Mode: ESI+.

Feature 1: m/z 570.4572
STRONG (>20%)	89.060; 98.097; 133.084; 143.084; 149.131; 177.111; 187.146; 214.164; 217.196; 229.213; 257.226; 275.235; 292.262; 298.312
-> Ion formula probably C29H64NO9+. The call may need more than this one scan. RT 12.4 min.

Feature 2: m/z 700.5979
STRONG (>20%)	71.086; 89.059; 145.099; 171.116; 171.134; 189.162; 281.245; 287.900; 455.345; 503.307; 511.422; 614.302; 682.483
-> Low-mass fragments fit 171.116 C13H15+, 89.059 C4H9O2+, 71.086 C5H11+. No confident formula. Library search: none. RT 12.5 min.

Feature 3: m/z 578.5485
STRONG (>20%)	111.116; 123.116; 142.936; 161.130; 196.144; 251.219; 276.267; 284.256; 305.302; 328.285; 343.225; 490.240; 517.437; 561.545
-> Low-mass fragments fit 123.116 C9H15+, 111.116 C8H15+. No confident formula. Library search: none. RT 12.5 min.

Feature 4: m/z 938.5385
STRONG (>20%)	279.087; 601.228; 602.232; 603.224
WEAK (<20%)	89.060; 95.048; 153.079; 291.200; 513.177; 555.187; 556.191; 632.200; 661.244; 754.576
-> Low-mass fragments fit 89.060 C4H9O2+. No confident formula. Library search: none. RT 12.5 min.

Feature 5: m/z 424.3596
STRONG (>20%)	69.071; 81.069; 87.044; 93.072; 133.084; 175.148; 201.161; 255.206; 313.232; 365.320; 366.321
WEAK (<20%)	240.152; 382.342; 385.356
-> Low-mass fragments fit 87.044 C4H7O2+, 81.069 C6H9+. No confident formula. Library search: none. RT 12.6 min.

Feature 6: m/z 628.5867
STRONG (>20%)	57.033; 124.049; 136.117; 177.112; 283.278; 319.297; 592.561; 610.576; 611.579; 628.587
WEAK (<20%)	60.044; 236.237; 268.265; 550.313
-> Probably Cer 38:0;O4, C38H77NO5, as [M+H]+. (p = 0.79). RT 12.9 min.
Peak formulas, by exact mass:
- 628.587 C38H78NO5+ precursor
- 610.576 C38H76NO4+ loss of H2O
- 592.561 C38H74NO3+ loss of 2 H2O
- 319.297 C22H39O+
- 236.237 C16H30N+
- 60.044 C2H6NO+
- 57.033 C3H5O+

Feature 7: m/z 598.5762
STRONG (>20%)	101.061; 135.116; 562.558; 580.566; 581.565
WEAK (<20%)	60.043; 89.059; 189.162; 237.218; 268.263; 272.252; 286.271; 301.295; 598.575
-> A weak lead: Cer 37:0;O3, C37H75NO4, [M+H]+. (p = 0.58). RT 13.0 min.
Peak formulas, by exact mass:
- 598.575 C37H76NO4+ precursor
- 580.566 C37H74NO3+ loss of H2O
- 268.263 C17H34NO+
- 189.162 C14H21+
- 135.116 C10H15+
- 60.043 C2H6NO+

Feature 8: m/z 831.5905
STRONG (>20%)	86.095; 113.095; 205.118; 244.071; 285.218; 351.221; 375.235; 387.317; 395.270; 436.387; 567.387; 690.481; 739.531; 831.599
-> Low-mass fragments fit 86.095 C5H12N+. No confident formula. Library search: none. RT 13.5 min.

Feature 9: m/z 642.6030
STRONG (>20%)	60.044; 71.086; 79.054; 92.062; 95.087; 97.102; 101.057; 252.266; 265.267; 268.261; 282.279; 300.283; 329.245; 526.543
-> Ion formula probably C39H80NO5+. (p = 0.87). RT 13.6 min.
Peak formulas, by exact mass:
- 526.543 C38H70+•
- 282.279 C18H36NO+
- 268.261 C17H34NO+
- 252.266 C17H34N+
- 97.102 C7H13+
- 92.062 C7H8+•
- 79.054 C6H7+
- 71.086 C5H11+

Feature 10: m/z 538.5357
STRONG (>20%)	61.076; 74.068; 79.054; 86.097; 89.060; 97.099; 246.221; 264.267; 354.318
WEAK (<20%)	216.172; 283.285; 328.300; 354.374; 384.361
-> Low-mass fragments fit 86.097 C5H12N+, 79.054 C6H7+, 61.076 C2H9N2+. No confident formula. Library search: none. RT 13.6 min.

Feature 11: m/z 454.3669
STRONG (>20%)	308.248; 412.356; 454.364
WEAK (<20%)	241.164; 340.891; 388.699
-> Ion formula probably C30H48NO2+. (p = 0.52). RT 13.8 min.
Peak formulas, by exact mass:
- 454.364 C30H48NO2+ precursor
- 412.356 C28H46NO+ loss of C2H2O
- 308.248 C23H32+•

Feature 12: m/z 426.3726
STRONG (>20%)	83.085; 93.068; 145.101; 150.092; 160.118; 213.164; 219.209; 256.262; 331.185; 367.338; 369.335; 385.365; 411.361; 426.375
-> Low-mass fragments fit 145.101 C11H13+, 83.085 C6H11+. No confident formula. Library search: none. RT 13.8 min.

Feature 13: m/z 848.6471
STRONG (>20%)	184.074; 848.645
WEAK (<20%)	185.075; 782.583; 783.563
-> Likely formula C50H90NO7P ([M+H]+, ion C50H91NO7P+). (p = 0.79). RT 14.2 min.
Peak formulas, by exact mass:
- 848.645 C50H91NO7P+ precursor
- 782.583 C48H81NO5P+ loss of C2H10O2
- 184.074 C5H15NO4P+

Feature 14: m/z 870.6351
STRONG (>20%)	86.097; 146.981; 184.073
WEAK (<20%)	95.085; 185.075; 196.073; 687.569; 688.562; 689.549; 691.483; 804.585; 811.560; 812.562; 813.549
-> Ion formula probably C50H90NNaO7P+. This ion alone may not settle the call. (p = 0.76). RT 14.3 min.
Peak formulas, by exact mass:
- 812.562 C47H82NaO7P+•
- 811.560 C47H81NaO7P+ loss of C3H9N
- 146.981 C2H5NaO4P+
- 95.085 C7H11+
- 86.097 C5H12N+

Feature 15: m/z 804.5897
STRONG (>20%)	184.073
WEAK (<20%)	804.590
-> Ion formula probably C45H84NNaO7P+. A better scan would help confirm this. (p = 0.71). RT 14.4 min.

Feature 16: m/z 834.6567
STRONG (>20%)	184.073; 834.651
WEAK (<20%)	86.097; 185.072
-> Probably PS O-40:0, C46H92NO9P, as [M+H]+. (p = 0.79). RT 14.5 min.
Peak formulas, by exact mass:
- 834.651 C46H93NO9P+ precursor
- 184.073 C5H15NO4P+

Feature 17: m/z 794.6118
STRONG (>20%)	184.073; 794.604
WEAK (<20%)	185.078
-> Likely formula C46H84NO7P ([M+H]+, ion C46H85NO7P+). Class: Glycerophospholipids. (p = 0.84). RT 14.7 min.
Peak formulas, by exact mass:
- 794.604 C46H85NO7P+ precursor
- 184.073 C5H15NO4P+

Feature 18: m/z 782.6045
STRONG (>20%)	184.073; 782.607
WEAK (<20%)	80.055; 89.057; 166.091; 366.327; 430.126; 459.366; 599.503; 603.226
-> Ion formula probably C45H85NO7P+. Class: Glycerophospholipids. (p = 0.75). RT 14.8 min.
Peak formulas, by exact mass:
- 782.607 C45H85NO7P+ precursor
- 599.503 C39H67O4+ loss of C6H18NO3P
- 184.073 C5H15NO4P+

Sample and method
Sample origin: Tunicata
Mass spectrometer: 6545 Q-TOF LC/MS
Preparation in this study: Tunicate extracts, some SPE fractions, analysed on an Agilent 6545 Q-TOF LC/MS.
Material: tunicate
Method: Agilent 6545 Q-TOF LC/MS
Data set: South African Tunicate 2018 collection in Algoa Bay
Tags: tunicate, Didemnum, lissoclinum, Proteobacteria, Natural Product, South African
